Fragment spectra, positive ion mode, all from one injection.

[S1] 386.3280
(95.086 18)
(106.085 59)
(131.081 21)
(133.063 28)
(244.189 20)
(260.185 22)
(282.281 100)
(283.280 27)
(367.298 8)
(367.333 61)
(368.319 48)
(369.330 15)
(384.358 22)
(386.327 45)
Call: The ion is C22H44NO4+. This scan alone may not settle the call. Retention time: 5.7 min.

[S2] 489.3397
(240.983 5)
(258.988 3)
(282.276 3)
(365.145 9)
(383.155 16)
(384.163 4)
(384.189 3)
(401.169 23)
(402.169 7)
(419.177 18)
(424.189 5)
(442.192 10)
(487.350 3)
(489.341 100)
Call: The ion is C24H50NaO8+. This ion alone may not settle the call. Retention time: 5.7 min.

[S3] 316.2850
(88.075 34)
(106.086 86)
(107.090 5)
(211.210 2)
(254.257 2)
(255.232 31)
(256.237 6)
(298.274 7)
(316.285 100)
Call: C18H38NO3+; most likely C18H37NO3 as [M+H]+. No structure assigned. This scan alone may not settle the call. Confidence 0.82. Retention time: 5.8 min.
Candidates for C18H37NO3 [M+H]+, with the chance of each: 0.17 N,N-bis(2-hydroxyethyl)tetradecanamide, CCCCCCCCCCCCCC(=O)N(CCO)CCO; 0.83 something else

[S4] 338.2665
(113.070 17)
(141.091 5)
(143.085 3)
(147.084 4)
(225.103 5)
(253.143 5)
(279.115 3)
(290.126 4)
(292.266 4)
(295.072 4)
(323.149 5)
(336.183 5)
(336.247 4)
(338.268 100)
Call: The ion is C18H37NNaO3+. This ion alone may not settle the call. Retention time: 5.8 min.

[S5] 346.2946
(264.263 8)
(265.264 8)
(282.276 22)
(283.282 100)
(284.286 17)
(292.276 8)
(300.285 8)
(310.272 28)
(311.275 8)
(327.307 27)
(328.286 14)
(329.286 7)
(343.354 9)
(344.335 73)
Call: Best ion formula, uncertain: C19H40NO4+. Retention time: 5.8 min.

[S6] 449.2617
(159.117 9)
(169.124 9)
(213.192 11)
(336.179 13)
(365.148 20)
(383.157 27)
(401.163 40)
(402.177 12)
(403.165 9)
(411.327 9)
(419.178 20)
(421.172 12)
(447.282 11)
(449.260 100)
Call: Best ion formula, uncertain: C22H38N2NaO6+. This ion alone may not settle the call. Some main peaks are unassigned, so the spectrum may be mixed. Retention time: 5.8 min.

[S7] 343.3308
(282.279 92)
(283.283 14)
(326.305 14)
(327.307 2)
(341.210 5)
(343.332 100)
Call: Fragments: 326.305 C20H40NO2+, 282.279 C18H36NO+. C20H43N2O2+; most likely C20H42N2O2 as [M+H]+. No structure assigned. Confidence 0.99. Retention time: 5.8 min.
Candidates for C20H42N2O2 [M+H]+, with the chance of each: 0.30 N-[2-(2-hydroxyethylamino)ethyl]hexadecanamide, CCCCCCCCCCCCCCCC(=O)NCCNCCO; 0.09 CCCCCCCCCCCCCCCC(=O)N(CCN)CCO (in silico); 0.61 something else

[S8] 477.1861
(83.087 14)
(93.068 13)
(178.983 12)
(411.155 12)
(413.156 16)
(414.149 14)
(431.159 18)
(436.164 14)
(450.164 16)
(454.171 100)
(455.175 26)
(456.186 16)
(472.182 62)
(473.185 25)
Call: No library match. No confident formula. Retention time: 5.8 min.

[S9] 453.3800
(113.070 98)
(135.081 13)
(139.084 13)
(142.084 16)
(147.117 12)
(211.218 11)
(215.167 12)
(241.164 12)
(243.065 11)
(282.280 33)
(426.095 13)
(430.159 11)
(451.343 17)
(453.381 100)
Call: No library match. No confident formula. By mass alone: 135.081 C9H11O+, 113.070 C5H9N2O+. Retention time: 5.8 min.

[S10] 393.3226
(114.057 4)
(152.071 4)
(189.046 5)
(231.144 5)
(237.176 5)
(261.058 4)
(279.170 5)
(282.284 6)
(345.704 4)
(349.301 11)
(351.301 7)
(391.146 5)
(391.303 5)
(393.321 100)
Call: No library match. No confident formula. Retention time: 5.9 min.

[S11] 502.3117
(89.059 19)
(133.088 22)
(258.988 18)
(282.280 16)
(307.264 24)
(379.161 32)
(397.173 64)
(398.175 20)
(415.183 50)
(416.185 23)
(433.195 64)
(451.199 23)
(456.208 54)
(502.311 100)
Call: Best ion formula, uncertain: C27H45NNaO6+. This scan alone may not settle the call. Some main peaks are unassigned, so the spectrum may be mixed. Retention time: 5.9 min.

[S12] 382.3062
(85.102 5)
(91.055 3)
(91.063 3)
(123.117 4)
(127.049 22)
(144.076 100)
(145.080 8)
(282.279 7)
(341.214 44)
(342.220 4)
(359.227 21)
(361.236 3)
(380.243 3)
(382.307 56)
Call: Best ion formula, uncertain: C21H40N3O3+. This scan alone may not settle the call. Confidence 0.81. Retention time: 6.0 min.

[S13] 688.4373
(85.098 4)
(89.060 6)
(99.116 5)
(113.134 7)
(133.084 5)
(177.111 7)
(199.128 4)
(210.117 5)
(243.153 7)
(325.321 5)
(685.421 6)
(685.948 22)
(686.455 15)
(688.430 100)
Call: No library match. No confident formula. By mass alone: 99.116 C7H15+. Retention time: 6.0 min.

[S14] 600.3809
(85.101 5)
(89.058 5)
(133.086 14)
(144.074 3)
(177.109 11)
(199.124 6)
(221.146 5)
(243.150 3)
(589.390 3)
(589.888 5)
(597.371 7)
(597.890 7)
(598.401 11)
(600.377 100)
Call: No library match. No confident formula. By mass alone: 133.086 C6H13O3+, 85.101 C6H13+. Often a marker: 133.086 (polyethylene glycol unit); isomers are possible. Retention time: 6.0 min.

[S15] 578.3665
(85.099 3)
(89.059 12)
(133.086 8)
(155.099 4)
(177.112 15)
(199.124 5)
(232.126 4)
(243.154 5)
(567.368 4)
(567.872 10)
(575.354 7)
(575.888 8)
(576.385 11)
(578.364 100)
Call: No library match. No confident formula. By mass alone: 133.086 C6H13O3+. Often a marker: 133.086 (polyethylene glycol unit); isomers are possible. Retention time: 6.0 min.

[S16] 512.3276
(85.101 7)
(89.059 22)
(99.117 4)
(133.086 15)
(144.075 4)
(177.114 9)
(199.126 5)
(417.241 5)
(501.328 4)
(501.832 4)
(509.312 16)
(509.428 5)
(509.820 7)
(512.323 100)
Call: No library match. No confident formula. By mass alone: 133.086 C6H13O3+, 99.117 C7H15+, 89.059 C4H9O2+, 85.101 C6H13+. Often a marker: 133.086 (polyethylene glycol unit), 89.059 (polyethylene glycol unit); isomers are possible. Retention time: 6.0 min.

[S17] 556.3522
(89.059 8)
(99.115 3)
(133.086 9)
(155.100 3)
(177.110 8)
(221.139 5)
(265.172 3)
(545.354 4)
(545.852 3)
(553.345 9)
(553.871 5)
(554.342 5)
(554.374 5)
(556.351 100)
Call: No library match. No confident formula. By mass alone: 133.086 C6H13O3+, 89.059 C4H9O2+. Often a marker: 133.086 (polyethylene glycol unit), 89.059 (polyethylene glycol unit); isomers are possible. Retention time: 6.0 min.

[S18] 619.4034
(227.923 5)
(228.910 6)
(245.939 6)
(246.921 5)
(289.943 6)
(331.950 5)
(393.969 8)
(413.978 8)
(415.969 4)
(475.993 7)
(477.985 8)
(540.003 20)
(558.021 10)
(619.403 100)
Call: Best ion formula, uncertain: C30H60NaO11+. This scan alone may not settle the call. Retention time: 6.1 min.

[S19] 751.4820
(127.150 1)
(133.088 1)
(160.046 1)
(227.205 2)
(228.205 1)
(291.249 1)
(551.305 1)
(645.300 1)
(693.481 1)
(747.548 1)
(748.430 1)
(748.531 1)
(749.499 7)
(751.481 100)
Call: Best ion formula, uncertain: C36H72NaO14+. This scan alone may not settle the call. Retention time: 6.1 min.

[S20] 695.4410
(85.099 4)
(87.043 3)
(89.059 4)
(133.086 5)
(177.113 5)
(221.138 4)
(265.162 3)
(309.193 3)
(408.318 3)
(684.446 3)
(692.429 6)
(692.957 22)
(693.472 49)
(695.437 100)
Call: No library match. No confident formula. By mass alone: 133.086 C6H13O3+, 89.059 C4H9O2+. Retention time: 6.2 min.

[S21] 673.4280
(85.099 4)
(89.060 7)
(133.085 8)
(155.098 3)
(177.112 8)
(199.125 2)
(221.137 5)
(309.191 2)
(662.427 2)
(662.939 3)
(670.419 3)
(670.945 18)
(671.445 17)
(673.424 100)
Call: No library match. No confident formula. By mass alone: 89.060 C4H9O2+. Often a marker: 89.060 (polyethylene glycol unit); isomers are possible. Retention time: 6.2 min.

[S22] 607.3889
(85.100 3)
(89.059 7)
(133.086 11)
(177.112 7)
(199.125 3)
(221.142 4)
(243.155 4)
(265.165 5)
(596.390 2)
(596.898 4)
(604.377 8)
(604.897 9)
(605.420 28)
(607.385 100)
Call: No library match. No confident formula. By mass alone: 133.086 C6H13O3+, 89.059 C4H9O2+. Often a marker: 133.086 (polyethylene glycol unit), 89.059 (polyethylene glycol unit); isomers are possible. Retention time: 6.2 min.

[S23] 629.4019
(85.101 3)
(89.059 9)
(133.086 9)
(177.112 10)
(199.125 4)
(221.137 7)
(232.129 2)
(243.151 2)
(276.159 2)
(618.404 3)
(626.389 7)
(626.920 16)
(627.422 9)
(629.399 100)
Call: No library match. No confident formula. By mass alone: 133.086 C6H13O3+, 89.059 C4H9O2+, 85.101 C6H13+. Often a marker: 133.086 (polyethylene glycol unit), 89.059 (polyethylene glycol unit); isomers are possible. Retention time: 6.2 min.

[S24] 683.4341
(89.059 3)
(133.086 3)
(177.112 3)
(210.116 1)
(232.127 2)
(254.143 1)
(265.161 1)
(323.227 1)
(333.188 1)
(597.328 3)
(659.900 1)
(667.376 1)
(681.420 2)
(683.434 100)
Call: Best ion formula, uncertain: C37H63O11+. This scan alone may not settle the call. Retention time: 6.2 min.

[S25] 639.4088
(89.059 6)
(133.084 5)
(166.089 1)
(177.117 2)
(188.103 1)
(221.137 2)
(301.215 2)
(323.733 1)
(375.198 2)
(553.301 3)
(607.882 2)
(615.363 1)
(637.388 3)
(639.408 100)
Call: Best ion formula, uncertain: C35H59O10+. This scan alone may not settle the call. Retention time: 6.2 min.

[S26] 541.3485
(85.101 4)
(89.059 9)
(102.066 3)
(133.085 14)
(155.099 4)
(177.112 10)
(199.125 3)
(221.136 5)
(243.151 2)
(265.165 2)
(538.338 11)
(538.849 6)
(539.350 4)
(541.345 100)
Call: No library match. No confident formula. By mass alone: 89.059 C4H9O2+, 85.101 C6H13+. Often a marker: 89.059 (polyethylene glycol unit); isomers are possible. Retention time: 6.3 min.

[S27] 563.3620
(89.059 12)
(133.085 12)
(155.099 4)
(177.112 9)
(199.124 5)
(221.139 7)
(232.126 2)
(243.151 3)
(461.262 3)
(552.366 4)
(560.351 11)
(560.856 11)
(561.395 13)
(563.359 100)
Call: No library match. No confident formula. Retention time: 6.3 min.

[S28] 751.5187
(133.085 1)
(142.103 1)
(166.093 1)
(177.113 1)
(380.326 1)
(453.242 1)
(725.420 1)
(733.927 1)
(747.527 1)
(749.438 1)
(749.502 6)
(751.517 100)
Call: Best ion formula, uncertain: C43H77O6P2+. This scan alone may not settle the call. Retention time: 6.3 min.

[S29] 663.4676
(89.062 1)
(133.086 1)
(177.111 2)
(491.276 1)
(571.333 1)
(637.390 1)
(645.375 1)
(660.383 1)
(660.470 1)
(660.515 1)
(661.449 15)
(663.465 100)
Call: Best ion formula, uncertain: C33H68NaO11+. This ion alone may not settle the call. Retention time: 6.3 min.
